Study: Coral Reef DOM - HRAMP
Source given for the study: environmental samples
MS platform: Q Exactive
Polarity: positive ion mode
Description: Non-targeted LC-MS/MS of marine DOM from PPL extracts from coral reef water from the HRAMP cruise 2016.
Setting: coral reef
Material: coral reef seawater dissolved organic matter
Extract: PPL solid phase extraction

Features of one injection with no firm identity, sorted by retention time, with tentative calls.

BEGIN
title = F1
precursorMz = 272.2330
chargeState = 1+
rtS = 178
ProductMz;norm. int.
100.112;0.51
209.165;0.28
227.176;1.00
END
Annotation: Low-mass fragments fit 100.112 C6H14N+.

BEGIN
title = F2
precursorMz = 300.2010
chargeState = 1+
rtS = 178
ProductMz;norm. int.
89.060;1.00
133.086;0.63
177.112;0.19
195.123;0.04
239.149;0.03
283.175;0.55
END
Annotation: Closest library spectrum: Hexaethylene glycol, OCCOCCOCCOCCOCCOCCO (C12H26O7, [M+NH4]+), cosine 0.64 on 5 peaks; too weak to name it. Low-mass fragments fit 89.060 C4H9O2+.

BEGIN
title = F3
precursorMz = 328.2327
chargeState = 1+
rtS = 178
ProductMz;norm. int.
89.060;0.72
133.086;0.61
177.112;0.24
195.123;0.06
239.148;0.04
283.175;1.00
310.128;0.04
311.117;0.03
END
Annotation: Low-mass fragments fit 89.060 C4H9O2+.

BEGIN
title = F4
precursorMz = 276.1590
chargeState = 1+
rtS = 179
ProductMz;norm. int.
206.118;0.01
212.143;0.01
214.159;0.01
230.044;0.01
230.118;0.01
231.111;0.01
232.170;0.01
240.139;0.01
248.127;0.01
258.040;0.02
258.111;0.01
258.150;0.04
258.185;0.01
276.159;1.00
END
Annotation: Not annotated.

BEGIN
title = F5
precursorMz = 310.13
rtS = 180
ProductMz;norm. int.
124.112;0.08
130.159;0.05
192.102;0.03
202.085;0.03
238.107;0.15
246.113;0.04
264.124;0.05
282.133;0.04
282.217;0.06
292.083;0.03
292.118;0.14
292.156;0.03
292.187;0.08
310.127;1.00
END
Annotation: Probably not a sample metabolite as such: calcium adduct ion, CaC12H25NO4Na+. Confidence 0.60.

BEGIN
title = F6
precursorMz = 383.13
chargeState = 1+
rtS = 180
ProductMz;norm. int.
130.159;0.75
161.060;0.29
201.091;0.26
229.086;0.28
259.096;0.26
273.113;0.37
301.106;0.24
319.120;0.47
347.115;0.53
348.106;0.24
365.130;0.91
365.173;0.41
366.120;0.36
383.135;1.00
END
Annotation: Low-mass fragments fit 130.159 C8H20N+.

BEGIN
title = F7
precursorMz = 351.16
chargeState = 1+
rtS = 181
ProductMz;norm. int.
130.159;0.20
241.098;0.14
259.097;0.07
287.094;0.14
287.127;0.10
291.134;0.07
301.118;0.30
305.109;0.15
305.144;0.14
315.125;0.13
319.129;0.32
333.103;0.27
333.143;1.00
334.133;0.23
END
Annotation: Probably not a sample metabolite as such: calcium adduct ion, CaC16H27N2O4+. Confidence 0.59.

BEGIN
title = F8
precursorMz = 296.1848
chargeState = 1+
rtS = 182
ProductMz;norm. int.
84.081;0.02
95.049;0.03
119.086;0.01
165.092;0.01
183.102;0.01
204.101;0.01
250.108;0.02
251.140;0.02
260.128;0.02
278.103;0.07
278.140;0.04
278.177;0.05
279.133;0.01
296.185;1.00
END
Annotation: Low-mass fragments fit 165.092 C10H13O2+, 119.086 C9H11+, 95.049 C6H7O+, 84.081 C5H10N+.

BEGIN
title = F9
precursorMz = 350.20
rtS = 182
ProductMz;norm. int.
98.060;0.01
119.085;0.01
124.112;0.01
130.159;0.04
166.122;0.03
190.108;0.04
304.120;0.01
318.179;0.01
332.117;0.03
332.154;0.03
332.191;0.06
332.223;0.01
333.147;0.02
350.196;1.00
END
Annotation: Low-mass fragments fit 130.159 C8H20N+, 124.112 C8H14N+, 119.085 C9H11+, 98.060 C5H8NO+.

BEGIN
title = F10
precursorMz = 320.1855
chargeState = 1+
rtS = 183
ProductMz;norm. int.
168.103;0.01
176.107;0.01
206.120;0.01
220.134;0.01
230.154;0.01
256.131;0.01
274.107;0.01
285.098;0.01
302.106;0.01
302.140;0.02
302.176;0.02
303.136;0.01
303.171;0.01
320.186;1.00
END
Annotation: Low-mass fragments fit 168.103 C9H14NO2+.

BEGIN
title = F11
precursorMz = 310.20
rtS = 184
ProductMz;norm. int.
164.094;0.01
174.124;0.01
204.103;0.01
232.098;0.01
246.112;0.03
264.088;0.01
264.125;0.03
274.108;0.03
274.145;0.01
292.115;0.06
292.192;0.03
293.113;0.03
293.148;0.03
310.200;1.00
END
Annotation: No annotation.

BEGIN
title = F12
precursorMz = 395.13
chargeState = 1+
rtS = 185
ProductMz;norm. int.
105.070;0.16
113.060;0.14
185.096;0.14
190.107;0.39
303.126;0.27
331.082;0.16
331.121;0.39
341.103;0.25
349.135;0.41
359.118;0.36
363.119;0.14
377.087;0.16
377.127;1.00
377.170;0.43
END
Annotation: Low-mass fragments fit 113.060 C6H9O2+, 105.070 C8H9+.

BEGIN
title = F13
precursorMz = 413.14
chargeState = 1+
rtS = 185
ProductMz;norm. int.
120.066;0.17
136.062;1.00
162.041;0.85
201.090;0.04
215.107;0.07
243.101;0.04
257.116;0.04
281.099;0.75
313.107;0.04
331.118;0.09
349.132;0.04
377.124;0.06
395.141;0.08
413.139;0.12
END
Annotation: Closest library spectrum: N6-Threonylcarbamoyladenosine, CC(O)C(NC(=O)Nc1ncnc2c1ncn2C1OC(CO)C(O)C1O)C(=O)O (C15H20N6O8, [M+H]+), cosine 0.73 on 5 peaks; too weak to name it. Low-mass fragments fit 162.041 C6H4N5O+, 136.062 C5H6N5+, 120.066 C4H10NO3+.

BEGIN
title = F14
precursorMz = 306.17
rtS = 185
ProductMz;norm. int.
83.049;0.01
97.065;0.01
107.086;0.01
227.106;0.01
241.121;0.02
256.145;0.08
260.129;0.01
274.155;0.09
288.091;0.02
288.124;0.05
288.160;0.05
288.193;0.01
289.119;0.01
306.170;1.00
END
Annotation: Low-mass fragments fit 107.086 C8H11+, 97.065 C6H9O+, 83.049 C5H7O+.

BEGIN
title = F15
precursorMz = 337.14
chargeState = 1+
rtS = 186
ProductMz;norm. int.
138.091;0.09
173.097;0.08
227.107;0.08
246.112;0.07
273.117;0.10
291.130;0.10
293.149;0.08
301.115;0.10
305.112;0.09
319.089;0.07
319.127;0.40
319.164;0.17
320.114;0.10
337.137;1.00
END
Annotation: Low-mass fragments fit 138.091 C8H12NO+.

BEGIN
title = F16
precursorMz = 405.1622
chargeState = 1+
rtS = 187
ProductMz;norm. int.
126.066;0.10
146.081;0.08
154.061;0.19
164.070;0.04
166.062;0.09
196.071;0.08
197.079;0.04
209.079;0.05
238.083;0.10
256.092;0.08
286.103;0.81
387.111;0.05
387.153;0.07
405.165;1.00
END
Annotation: Low-mass fragments fit 154.061 C6H8N3O2+, 146.081 C6H12NO3+, 126.066 C5H8N3O+.

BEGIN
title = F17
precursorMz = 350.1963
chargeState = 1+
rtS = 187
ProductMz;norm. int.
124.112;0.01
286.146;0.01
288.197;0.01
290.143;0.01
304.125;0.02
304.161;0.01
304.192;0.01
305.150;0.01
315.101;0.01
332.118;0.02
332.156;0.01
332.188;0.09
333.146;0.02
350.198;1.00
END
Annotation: Low-mass fragments fit 124.112 C8H14N+.

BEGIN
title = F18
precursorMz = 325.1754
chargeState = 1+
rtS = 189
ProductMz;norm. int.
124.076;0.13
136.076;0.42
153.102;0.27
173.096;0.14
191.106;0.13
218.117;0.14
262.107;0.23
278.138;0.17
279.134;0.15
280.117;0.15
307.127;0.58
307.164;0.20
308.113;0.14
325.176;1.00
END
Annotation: Low-mass fragments fit 153.102 C8H13N2O+, 136.076 C8H10NO+, 124.076 C7H10NO+.

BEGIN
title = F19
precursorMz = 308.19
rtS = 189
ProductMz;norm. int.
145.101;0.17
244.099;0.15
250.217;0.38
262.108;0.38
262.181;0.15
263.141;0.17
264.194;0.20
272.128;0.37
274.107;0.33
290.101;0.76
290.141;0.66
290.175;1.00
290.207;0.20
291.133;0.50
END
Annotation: Low-mass fragments fit 145.101 C11H13+.

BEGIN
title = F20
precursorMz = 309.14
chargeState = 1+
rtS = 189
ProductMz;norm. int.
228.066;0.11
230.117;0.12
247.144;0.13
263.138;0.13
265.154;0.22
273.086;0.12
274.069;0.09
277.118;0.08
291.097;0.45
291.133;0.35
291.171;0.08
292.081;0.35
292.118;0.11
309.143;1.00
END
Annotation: Unassigned.

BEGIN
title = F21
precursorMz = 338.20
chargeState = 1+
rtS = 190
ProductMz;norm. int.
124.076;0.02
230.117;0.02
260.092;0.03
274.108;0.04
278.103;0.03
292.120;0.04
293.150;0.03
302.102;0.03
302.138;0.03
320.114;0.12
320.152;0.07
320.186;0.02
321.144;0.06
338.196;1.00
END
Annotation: Probably not a sample metabolite as such: iron adduct ion, FeC15H35N2ONa+. Confidence 0.54.

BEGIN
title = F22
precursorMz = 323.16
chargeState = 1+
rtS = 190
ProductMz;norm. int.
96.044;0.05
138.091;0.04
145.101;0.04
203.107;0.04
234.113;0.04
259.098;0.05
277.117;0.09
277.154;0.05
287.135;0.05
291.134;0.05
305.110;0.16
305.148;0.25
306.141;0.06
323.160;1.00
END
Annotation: Low-mass fragments fit 145.101 C11H13+, 138.091 C8H12NO+, 96.044 C5H6NO+.

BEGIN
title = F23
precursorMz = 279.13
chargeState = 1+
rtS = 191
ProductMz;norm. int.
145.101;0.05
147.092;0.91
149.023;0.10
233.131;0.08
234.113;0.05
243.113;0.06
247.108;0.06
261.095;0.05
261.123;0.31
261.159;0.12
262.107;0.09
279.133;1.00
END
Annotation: Not annotated.

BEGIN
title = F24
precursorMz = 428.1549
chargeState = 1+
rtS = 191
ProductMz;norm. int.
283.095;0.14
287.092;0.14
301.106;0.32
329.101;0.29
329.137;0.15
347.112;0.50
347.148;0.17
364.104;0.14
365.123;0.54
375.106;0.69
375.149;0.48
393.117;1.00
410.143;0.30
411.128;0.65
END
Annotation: Not annotated.

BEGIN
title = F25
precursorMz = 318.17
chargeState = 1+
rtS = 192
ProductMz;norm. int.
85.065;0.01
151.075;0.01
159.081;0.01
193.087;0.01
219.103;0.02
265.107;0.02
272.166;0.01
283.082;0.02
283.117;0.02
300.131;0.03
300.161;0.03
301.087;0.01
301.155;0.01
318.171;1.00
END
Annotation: Low-mass fragments fit 85.065 C5H9O+.

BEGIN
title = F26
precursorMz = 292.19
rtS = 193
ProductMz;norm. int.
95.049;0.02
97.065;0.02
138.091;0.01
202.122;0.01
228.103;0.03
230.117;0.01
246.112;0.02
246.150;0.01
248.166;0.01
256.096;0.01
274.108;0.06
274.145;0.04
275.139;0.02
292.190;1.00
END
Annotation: Low-mass fragments fit 97.065 C6H9O+.

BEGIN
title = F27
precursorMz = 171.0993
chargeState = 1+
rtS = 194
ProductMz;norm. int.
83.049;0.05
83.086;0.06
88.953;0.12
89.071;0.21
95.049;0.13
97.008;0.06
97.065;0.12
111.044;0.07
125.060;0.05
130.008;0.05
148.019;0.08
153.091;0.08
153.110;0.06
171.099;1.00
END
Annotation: Low-mass fragments fit 125.060 C7H9O2+, 111.044 C6H7O2+, 97.065 C6H9O+, 95.049 C6H7O+.

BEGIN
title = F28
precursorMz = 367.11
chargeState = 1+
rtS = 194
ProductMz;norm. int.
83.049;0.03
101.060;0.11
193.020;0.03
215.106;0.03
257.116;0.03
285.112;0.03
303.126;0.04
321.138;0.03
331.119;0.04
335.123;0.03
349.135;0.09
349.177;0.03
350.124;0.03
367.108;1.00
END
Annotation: Low-mass fragments fit 101.060 C5H9O2+, 83.049 C5H7O+.

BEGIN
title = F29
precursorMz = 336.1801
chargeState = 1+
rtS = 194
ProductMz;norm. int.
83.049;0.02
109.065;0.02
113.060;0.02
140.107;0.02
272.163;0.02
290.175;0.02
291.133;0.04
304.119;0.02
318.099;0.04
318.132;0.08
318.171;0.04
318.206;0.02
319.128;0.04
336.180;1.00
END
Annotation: Low-mass fragments fit 140.107 C8H14NO+, 113.060 C6H9O2+, 109.065 C7H9O+, 83.049 C5H7O+.
